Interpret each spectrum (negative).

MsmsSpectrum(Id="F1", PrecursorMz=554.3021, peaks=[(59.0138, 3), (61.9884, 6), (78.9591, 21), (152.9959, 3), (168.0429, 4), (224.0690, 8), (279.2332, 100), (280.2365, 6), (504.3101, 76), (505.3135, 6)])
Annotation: Likely the lipid LPC 18:2 (C26H50NO7P, [M+Cl]-). (p = 0.71). CE 27.5.
Peak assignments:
- 279.2332 = C18H31O2-

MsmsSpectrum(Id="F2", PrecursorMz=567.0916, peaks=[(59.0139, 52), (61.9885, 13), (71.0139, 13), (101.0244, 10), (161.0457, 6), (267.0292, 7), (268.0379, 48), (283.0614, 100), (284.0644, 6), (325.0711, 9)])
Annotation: Ion formula probably C25H24ClO13-. (p = 0.83). CE 27.5.
Peak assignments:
- 59.0139 = C2H3O2-
- 71.0139 = C3H3O2-
- 101.0244 = C4H5O3-
- 161.0457 = C6H9O5-
- 268.0379 = C15H8O5-•
- 283.0614 = C16H11O5-

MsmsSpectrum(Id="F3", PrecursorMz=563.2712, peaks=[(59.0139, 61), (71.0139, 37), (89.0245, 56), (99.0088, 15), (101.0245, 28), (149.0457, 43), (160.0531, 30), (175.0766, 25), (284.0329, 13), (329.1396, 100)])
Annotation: Small ions: 149.0457 C5H9O5-, 101.0245 C4H5O3-, 99.0088 C4H3O3-, 89.0245 C3H5O3-, 71.0139 C3H3O2-, 59.0139 C2H3O2-. Often a marker: 89.0245 (lactate); isomers are possible. CE 27.5.

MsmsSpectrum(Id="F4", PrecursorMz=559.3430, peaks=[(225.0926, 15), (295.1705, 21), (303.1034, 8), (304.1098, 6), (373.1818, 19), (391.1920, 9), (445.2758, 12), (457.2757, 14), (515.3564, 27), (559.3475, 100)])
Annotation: Unassigned. CE 27.5.

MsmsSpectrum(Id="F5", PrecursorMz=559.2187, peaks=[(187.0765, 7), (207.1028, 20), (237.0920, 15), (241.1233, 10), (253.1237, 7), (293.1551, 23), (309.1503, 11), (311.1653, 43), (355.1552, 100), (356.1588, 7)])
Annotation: Ion C29H35O11-, likely [M-H]- of C29H36O11; structure open. (p = 0.88). CE 27.5.
Peak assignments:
- 187.0765 = C12H11O2-
- 207.1028 = C12H15O3-
- 237.0920 = C16H13O2-
- 241.1233 = C16H17O2-
- 253.1237 = C17H17O2-
- 293.1551 = C20H21O2-
- 309.1503 = C20H21O3-
- 311.1653 = C20H23O3-
- 355.1552 = C21H23O5-

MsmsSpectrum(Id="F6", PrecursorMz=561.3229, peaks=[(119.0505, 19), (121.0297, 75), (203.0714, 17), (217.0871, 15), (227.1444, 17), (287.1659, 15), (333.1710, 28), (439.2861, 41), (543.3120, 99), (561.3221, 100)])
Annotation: Precursor loses H2O to 543.3120. CE 27.5.

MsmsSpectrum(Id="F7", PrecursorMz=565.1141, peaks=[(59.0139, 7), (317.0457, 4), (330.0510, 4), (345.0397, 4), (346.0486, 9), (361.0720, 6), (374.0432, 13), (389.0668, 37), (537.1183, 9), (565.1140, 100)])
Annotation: Ion C32H21O10-, likely [M-H]- of C32H22O10; structure open. Likely class: Flavonoids. (p = 0.86). CE 27.5.
Peak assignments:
- 59.0139 = C2H3O2-
- 361.0720 = C21H13O6-
- 389.0668 = C22H13O7- (C10H8O3 lost)
- 537.1183 = C31H21O9- (CO lost)
- 565.1140 = C32H21O10- precursor
Ranked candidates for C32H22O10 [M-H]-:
- 10% Isoginkgetin, COc1ccc(-c2cc(=O)c3c(O)cc(O)c(-c4cc(-c5cc(=O)c6c(O)cc(O)cc6o5)ccc4OC)c3o2)cc1
- 6% putraflavone, COc1ccc(-c2cc(=O)c3c(O)cc(O)c(-c4cc(-c5cc(=O)c6c(O)cc(OC)cc6o5)ccc4O)c3o2)cc1
- 4% Di-O-methylamentoflavone, COc1ccc(-c2cc(=O)c3c(O)cc(OC)c(-c4cc(-c5cc(=O)c6c(O)cc(O)cc6o5)ccc4O)c3o2)cc1
- 3% 4',4'''-Di-O-methylcupressuflavone, COc1ccc(-c2cc(=O)c3c(O)cc(O)c(-c4c(O)cc(O)c5c(=O)cc(-c6ccc(OC)cc6)oc45)c3o2)cc1
- 77% other

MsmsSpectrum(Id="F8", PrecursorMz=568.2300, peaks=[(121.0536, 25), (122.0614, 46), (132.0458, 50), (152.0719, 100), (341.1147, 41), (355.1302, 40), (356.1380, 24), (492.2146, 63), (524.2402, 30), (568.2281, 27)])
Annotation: Precursor loses CO2 to 524.2402. Candidate ion formulas, none certain: C29H34N3O9- (100% of fragment height). Top candidate: [M-H]- of C29H35N3O9. Assuming C29H34N3O9-: fragments: 524.2402 C28H34N3O7-, 492.2146 C27H30N3O6-, 355.1302 C19H19N2O5-, 341.1147 C18H17N2O5-, 152.0719 C8H10NO2-, 132.0458 C8H6NO-, 122.0614 C7H8NO-. CE 27.5.

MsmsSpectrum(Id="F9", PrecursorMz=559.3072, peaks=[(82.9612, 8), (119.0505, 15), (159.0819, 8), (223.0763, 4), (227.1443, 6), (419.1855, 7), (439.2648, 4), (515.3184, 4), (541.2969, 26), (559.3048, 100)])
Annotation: Ion formula probably C35H43O6-. (p = 0.59). CE 27.5.
Peak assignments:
- 119.0505 = C8H7O-
- 159.0819 = C11H11O-
- 223.0763 = C15H11O2-
- 227.1443 = C16H19O-
- 439.2648 = C31H35O2- (C4H8O4 lost)
- 515.3184 = C34H43O4- (CO2 lost)
- 541.2969 = C35H41O5- (H2O lost)
- 559.3048 = C35H43O6- precursor

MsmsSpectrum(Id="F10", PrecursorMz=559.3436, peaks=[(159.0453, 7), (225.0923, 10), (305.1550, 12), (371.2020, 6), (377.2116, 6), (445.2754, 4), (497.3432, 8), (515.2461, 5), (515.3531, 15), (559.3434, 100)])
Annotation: Precursor loses CO2 to 515.3531. Candidate ion formulas, none certain: C36H47O5- (82% of fragment height). Top candidate: [M-H]- of C36H48O5. Assuming C36H47O5-: fragment formulas: 515.3531 C35H47O3-, 497.3432 C35H45O2-, 445.2754 C30H37O3-, 377.2116 C25H29O3-, 371.2020 C26H27O2-, 305.1550 C21H21O2-, 225.0923 C15H13O2-, 159.0453 C10H7O2-. CE 27.5.

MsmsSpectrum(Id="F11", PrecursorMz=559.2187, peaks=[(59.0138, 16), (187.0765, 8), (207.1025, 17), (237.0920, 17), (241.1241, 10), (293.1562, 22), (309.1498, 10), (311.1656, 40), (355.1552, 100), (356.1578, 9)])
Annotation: Ion C29H35O11-, likely [M-H]- of C29H36O11; structure open. (p = 0.88). CE 27.5.
Peak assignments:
- 59.0138 = C2H3O2-
- 187.0765 = C12H11O2-
- 207.1025 = C12H15O3-
- 237.0920 = C16H13O2-
- 241.1241 = C16H17O2-
- 309.1498 = C20H21O3-
- 311.1656 = C20H23O3-
- 355.1552 = C21H23O5-

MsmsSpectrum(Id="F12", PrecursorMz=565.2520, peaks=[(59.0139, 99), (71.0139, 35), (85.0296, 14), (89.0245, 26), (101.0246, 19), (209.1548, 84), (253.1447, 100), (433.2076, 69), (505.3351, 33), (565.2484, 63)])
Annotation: Small ions: 101.0246 C4H5O3-, 89.0245 C3H5O3-, 85.0296 C4H5O2-, 71.0139 C3H3O2-, 59.0139 C2H3O2-. Often a marker: 89.0245 (lactate); isomers are possible. Candidate ion formulas, none certain: C26H37N4O10- (88% of fragment height); C25H41O14- (88% of fragment height). CE 27.5.

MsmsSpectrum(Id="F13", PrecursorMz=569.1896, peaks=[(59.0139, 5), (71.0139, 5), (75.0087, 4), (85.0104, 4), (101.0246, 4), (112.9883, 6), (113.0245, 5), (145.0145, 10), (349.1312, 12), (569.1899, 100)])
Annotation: Small ions: 145.0145 C5H5O5-, 113.0245 C5H5O3-, 101.0246 C4H5O3-, 75.0087 C2H3O3-, 71.0139 C3H3O2-, 59.0139 C2H3O2-. Often a marker: 113.0245 (hexuronic acid or hexose fragment); isomers are possible. CE 27.5.

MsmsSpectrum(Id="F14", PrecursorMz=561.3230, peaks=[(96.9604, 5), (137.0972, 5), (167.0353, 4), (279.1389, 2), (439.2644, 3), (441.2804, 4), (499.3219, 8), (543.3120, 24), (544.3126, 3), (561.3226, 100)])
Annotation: Ion formula probably C35H45O6-. (p = 0.83). CE 27.5.
Peak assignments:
- 137.0972 = C9H13O-
- 167.0353 = C8H7O4-
- 279.1389 = C19H19O2-
- 439.2644 = C31H35O2- (C4H10O4 lost)
- 441.2804 = C31H37O2- (C4H8O4 lost)
- 499.3219 = C34H43O3- (CH2O3 lost)
- 543.3120 = C35H43O5- (H2O lost)
- 561.3226 = C35H45O6- precursor

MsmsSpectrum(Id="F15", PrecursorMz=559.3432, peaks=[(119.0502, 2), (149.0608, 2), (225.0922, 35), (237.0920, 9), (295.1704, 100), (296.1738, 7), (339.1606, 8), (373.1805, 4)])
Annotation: Candidate ion formulas, none certain: C36H47O5- (83% of fragment height). Top candidate: [M-H]- of C36H48O5. Assuming C36H47O5-: fragment formulas: 339.1606 C21H23O4-, 295.1704 C20H23O2-, 237.0920 C16H13O2-, 225.0922 C15H13O2-. CE 27.5.

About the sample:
Species named by the depositors: Amorpha fruticosa
Instrument: Q Exactive
Study: Reference metabolome of Amorpha fruticosa, several tissues, redundant spectra removed
